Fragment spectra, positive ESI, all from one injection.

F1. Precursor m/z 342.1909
Abundant | 107.0849 [C8H11+] 93.0698 [C7H9+] 91.0553 83.0494 [C5H7O+] 79.0535 [C6H7+] 67.0538 [C5H7+] 45.0326 [C2H5O+]
Less abundant | 214.0485 159.1180 157.1007 [C12H13+] 151.0170 147.0810 [C10H11O+] 133.1000 [C10H13+] 131.0847 [C10H11+] 123.0803 [C8H11O+] 121.0642 [C8H9O+] 120.0883 119.0857 [C9H11+] 117.0645 115.0740 115.0557 109.1011 [C8H13+] 95.0844 [C7H11+] 87.0800 [C5H11O+] 85.0652 [C5H9O+] 81.0705 [C6H9+] 77.0382 [C6H5+] 71.0483 [C4H7O+] 55.0536 [C4H7+] 53.0378 [C4H5+]
Low abundance | 216.8940 164.0114 146.0724 113.0602 [C6H9O2+] 109.0643 [C7H9O+] 59.0491 [C3H7O+]
Result: Tentative composition C17H28NO6+. Confidence 0.57. tR 303 s.

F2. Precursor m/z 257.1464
Abundant | 161.0959 140.0677 [C5H11NNaO2+]
Less abundant | 257.1470 [C10H22N2NaO4+ precursor] 207.1002 95.0481 [C6H7O+] 93.0695 [C7H9+] 73.0648 [C4H9O+] 71.0482 [C4H7O+] 67.0533 [C5H7+]
Low abundance | 225.1113 207.0799 196.9579 193.1211 192.1205 189.0902 177.0915 163.0737 149.0972 145.1002 141.0711 113.0567 [C4H10NaO2+] 85.0632
Result: Ion formula C10H22N2NaO4+; adduct and structure open. This scan alone may not settle the call. Confidence 0.96. tR 301 s.

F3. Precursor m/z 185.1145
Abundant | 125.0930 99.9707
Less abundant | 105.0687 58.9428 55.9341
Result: Tentative composition C8H18NaO3+. Much of the strong signal is not assigned to this ion. tR 305 s.

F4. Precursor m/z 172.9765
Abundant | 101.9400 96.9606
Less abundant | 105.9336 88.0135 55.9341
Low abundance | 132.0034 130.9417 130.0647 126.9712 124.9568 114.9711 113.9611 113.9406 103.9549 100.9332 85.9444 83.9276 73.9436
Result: Reads as inorganic or metal-containing ion. Confidence 0.80. tR 300 s.

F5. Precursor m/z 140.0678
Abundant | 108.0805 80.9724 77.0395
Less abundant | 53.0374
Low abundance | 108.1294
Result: Tentative composition C5H11NNaO2+. This scan alone may not settle the call. Much of the strong signal is not assigned to this ion. tR 304 s.

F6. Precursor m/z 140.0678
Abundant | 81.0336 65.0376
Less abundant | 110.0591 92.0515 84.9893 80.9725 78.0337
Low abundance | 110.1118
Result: Tentative composition C5H11NNaO2+. This scan alone may not settle the call. tR 303 s.

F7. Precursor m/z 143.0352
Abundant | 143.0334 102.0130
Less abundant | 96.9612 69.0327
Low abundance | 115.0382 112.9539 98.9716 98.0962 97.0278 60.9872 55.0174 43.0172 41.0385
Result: Fragments with one fitting formula: 55.0174 C3H3O+, 43.0172 C2H3O+. Formula: undetermined. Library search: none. tR 301 s.

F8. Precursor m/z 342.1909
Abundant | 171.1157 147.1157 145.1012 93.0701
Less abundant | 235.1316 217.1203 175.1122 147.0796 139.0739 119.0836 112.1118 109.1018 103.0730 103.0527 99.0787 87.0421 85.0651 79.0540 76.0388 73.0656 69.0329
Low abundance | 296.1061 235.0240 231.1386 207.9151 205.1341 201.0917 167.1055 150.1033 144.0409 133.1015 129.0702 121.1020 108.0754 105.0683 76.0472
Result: Fragments with one fitting formula: 171.1157 C13H15+, 147.1157 C11H15+, 145.1012 C11H13+, 133.1015 C10H13+, 129.0702 C10H9+, 112.1118 C7H14N+, 109.1018 C8H13+, 93.0701 C7H9+, 85.0651 C5H9O+, 79.0540 C6H7+, 76.0388 C2H6NO2+. Formula: undetermined. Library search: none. tR 303 s.

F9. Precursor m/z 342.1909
Abundant | 99.0795 [C6H11O+] 93.0693 [C7H9+] 77.0379 [C6H5+]
Less abundant | 157.0944 147.0804 [C10H11O+] 144.0925 [C11H12+•] 135.0782 119.0838 107.0840 105.0684 97.0657 97.0282 [C5H5O2+] 95.0843 [C7H11+] 94.0730 91.0530 [C7H7+] 84.0440 83.0490 [C5H7O+] 81.0323 [C5H5O+] 79.0535 [C6H7+] 67.0541 [C5H7+] 59.0479 55.0538 [C4H7+] 45.0333 [C2H5O+] 43.0170 [C2H3O+] 41.0370
Low abundance | 217.1227 [C14H17O2+] 175.1111 [C12H15O+] 158.0725 131.0843 [C10H11+] 122.9366 117.0671 111.0792 [C7H11O+] 107.0493 [C7H7O+] 99.0441 [C5H7O2+] 73.0633 57.0324 [C3H5O+]
Result: Tentative composition C17H28NO6+. Confidence 0.55. tR 302 s.

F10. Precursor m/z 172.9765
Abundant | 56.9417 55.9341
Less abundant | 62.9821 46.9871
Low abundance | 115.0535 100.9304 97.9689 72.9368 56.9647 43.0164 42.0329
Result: Reads as inorganic or metal-containing ion. Confidence 0.80. tR 300 s.

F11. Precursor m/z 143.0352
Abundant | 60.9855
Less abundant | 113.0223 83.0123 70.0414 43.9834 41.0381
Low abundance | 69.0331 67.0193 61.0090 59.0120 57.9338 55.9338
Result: Fragments with one fitting formula: 83.0123 C4H3O2+, 41.0381 C3H5+. Formula: undetermined. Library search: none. tR 301 s.

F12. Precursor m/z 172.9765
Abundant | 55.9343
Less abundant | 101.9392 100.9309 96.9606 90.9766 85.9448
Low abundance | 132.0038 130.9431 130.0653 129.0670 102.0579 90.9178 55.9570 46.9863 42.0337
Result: Reads as inorganic or metal-containing ion. Confidence 0.80. tR 300 s.

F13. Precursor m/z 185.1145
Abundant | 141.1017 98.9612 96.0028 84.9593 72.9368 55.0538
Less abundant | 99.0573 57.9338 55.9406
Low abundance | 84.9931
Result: Reads as inorganic or metal-containing ion. This scan alone may not settle the call. Confidence 0.78. tR 300 s.

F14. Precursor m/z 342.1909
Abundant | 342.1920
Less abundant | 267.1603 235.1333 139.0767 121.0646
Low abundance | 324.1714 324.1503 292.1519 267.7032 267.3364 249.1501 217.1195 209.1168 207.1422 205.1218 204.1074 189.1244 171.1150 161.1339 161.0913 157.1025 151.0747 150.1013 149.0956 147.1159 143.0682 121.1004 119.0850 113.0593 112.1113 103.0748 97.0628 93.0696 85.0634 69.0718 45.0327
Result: Neutral losses: C2H5NO2 to 267.1603. Fragments with one fitting formula: 161.0913 C6H13N2O3+, 150.1013 C8H12N3+, 147.1159 C11H15+, 121.1004 C9H13+, 121.0646 C8H9O+, 119.0850 C9H11+, 112.1113 C7H14N+, 93.0696 C7H9+, 45.0327 C2H5O+. Formula: undetermined. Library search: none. tR 303 s.

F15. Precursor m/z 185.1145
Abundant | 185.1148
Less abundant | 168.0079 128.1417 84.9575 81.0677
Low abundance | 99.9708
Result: Reads as inorganic or metal-containing ion. This scan alone may not settle the call. Confidence 0.78. tR 300 s.

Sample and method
Organism or sample type: Aspergillus section Flavi
Instrument: Agilent Quadrupole Time-of-Flight LC/MS
Extract: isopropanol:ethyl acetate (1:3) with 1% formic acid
Time: 7 days
Material: agar culture plugs
Medium: Czapek yeast agar (CYA)
Data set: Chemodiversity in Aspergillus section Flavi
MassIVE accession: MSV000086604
